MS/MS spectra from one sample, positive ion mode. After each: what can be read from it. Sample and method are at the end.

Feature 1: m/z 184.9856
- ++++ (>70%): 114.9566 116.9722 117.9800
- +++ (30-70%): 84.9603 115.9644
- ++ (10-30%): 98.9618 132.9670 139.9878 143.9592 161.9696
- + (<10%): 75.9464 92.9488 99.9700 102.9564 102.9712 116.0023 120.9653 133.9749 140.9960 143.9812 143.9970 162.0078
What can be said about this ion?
Likely inorganic or metal-containing ion. tR 5.5 min.

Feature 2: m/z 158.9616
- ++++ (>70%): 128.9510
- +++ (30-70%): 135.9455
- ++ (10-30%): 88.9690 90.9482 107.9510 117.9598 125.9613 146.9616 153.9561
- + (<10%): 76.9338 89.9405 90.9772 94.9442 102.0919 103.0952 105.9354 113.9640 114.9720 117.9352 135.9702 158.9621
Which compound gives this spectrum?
Likely inorganic or metal-containing ion. tR 4.9 min.

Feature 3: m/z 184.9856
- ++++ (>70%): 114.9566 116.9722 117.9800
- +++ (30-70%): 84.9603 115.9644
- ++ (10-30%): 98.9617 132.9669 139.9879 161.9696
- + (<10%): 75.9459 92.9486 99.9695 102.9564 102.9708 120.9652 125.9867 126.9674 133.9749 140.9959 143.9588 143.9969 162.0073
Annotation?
Likely inorganic or metal-containing ion. tR 5.0 min.

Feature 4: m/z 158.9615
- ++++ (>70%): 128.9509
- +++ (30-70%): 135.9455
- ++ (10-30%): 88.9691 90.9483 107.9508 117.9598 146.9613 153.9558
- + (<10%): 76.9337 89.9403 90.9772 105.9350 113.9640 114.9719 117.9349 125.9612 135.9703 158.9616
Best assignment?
Likely inorganic or metal-containing ion. tR 5.3 min.

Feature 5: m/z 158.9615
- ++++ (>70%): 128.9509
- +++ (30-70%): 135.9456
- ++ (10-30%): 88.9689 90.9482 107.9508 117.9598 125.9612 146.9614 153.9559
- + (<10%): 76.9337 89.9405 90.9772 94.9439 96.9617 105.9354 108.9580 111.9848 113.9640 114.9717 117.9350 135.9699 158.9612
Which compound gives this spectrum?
Likely inorganic or metal-containing ion. tR 5.3 min.

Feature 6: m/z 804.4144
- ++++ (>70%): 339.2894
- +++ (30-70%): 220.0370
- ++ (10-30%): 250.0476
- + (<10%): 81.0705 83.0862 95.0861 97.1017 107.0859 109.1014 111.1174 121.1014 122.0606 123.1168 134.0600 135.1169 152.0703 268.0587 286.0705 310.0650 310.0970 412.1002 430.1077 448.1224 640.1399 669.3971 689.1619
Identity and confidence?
Low-mass fragments fit 122.0606 C7H8NO+, 121.1014 C9H13+, 95.0861 C7H11+, 83.0862 C6H11+. No confident formula. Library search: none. tR 5.3 min.

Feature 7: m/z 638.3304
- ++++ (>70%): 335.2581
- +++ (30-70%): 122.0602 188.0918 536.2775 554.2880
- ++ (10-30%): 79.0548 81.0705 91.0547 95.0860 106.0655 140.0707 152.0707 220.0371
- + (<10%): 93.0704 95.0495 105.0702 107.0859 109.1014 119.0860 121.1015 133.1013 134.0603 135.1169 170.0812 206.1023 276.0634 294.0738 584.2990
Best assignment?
Ion formula C29H53NO12P+; adduct and structure open. Likely class: Glycerophospholipids. tR 5.1 min.
Fragment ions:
- 79.0548 C6H7+
- 81.0705 C6H9+
- 91.0547 C7H7+
- 93.0704 C7H9+
- 95.0495 C6H7O+
- 95.0860 C7H11+
- 105.0702 C8H9+
- 106.0655 C7H8N+
- 107.0859 C8H11+
- 109.1014 C8H13+
- 119.0860 C9H11+
- 121.1015 C9H13+
- 122.0602 C7H8NO+
- 133.1013 C10H13+
- 134.0603 C8H8NO+
- 135.1169 C10H15+
- 140.0707 C7H10NO2+
- 152.0707 C8H10NO2+
- 170.0812 C8H12NO3+
- 188.0918 C8H14NO4+
- 206.1023 C8H16NO5+
- 220.0371 C7H11NO5P+
- 276.0634 C10H15NO6P+
- 536.2775 C28H43NO7P+
- 584.2990 C29H47NO9P+ loss of 3 H2O

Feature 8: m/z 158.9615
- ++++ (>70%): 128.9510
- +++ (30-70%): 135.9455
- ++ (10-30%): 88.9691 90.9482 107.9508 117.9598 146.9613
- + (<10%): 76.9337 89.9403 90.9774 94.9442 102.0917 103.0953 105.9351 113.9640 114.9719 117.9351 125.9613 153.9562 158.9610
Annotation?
Likely inorganic or metal-containing ion. tR 4.8 min.

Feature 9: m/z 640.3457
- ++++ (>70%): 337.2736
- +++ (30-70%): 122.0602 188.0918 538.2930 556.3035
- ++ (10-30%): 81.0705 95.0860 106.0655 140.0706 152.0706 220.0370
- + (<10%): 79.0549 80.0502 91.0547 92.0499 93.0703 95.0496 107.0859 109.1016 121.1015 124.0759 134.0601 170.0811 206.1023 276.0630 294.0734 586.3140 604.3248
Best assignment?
C29H55NO12P+; most likely C29H54NO12P as [M+H]+. No structure assigned. tR 5.3 min.
Fragment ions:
- 79.0549 C6H7+
- 80.0502 C5H6N+
- 81.0705 C6H9+
- 91.0547 C7H7+
- 93.0703 C7H9+
- 95.0496 C6H7O+
- 95.0860 C7H11+
- 106.0655 C7H8N+
- 107.0859 C8H11+
- 109.1016 C8H13+
- 121.1015 C9H13+
- 122.0602 C7H8NO+
- 134.0601 C8H8NO+
- 140.0706 C7H10NO2+
- 152.0706 C8H10NO2+
- 170.0811 C8H12NO3+
- 188.0918 C8H14NO4+
- 206.1023 C8H16NO5+
- 220.0370 C7H11NO5P+
Structure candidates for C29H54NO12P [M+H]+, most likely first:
- 0.39 CCCCCC=CCC=CCCCCCCCC(=O)OCC(O)COP(=O)(O)OCCNCC1(O)OCC(O)C(O)C1O
- 0.27 CCCCCC=CCC=CCCCCCCCC(=O)OC(CO)COP(=O)(O)OCCNCC1(O)OCC(O)C(O)C1O
- 0.06 Hexosyl LPE 18:2, CCCCCC=CCC=CCCCCCCCC(=O)OC(CO)COP(=O)(O)OCCNC1OC(CO)C(O)C(O)C1O
- 0.28 something else

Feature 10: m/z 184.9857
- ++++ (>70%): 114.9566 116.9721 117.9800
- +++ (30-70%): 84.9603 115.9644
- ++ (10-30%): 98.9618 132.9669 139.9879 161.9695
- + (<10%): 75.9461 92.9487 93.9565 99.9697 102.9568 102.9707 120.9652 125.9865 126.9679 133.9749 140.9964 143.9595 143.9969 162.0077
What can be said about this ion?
Likely inorganic or metal-containing ion. tR 5.2 min.

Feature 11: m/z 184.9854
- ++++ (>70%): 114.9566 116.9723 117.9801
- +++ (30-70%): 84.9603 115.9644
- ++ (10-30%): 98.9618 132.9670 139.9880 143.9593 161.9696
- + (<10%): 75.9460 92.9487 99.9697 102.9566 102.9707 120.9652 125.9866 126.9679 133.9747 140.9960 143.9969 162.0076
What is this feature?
Likely inorganic or metal-containing ion. tR 5.3 min.

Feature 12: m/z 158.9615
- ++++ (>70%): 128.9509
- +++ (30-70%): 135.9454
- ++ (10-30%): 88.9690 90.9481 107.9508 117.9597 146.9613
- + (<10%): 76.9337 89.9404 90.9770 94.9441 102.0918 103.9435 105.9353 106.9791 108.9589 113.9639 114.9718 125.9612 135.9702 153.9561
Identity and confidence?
Likely inorganic or metal-containing ion. tR 5.0 min.

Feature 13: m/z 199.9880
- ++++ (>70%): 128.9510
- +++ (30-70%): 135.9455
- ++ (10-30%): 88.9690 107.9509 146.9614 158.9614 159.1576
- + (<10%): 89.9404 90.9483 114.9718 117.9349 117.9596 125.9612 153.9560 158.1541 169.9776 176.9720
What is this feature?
Likely inorganic or metal-containing ion. tR 4.7 min.

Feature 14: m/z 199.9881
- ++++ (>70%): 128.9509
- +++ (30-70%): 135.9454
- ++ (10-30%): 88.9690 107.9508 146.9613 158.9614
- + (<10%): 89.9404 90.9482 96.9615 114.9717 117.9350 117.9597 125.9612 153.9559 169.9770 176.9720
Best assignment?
Likely inorganic or metal-containing ion. tR 4.6 min.

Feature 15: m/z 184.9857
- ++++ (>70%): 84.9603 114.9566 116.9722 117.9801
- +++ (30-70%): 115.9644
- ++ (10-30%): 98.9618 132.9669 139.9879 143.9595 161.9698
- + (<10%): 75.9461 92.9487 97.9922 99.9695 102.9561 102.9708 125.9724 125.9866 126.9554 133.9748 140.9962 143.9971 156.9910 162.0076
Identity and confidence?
Likely inorganic or metal-containing ion. tR 4.7 min.

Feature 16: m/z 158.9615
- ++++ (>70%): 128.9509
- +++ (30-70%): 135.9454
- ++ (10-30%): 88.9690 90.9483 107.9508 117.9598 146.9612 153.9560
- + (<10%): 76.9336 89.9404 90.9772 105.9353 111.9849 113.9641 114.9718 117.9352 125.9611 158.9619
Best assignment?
Likely inorganic or metal-containing ion. tR 4.7 min.

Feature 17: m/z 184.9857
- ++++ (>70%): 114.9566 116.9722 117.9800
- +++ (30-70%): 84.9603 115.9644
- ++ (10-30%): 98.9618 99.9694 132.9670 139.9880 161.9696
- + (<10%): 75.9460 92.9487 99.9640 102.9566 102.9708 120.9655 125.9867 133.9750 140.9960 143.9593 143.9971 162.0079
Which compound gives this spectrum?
Likely inorganic or metal-containing ion. tR 5.1 min.

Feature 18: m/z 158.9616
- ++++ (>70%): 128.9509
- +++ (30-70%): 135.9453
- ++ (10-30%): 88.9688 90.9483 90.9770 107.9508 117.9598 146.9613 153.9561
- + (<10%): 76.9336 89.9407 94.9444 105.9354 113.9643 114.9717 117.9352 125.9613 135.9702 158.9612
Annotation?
Likely inorganic or metal-containing ion. tR 5.4 min.

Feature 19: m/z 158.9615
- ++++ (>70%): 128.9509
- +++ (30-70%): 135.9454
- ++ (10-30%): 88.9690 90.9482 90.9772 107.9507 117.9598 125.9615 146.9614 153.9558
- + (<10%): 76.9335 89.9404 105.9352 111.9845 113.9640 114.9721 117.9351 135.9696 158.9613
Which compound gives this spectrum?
Likely inorganic or metal-containing ion. tR 5.1 min.

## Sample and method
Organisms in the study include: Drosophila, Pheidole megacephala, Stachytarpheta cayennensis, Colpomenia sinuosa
Mass spectrometer: Q Exactive
Preparation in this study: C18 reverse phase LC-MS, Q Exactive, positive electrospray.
Latitude and longitude as deposited: 21.62 N, 158.02 W
Extract: methanol-water (4:1)
Method: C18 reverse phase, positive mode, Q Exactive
Material: insect
Data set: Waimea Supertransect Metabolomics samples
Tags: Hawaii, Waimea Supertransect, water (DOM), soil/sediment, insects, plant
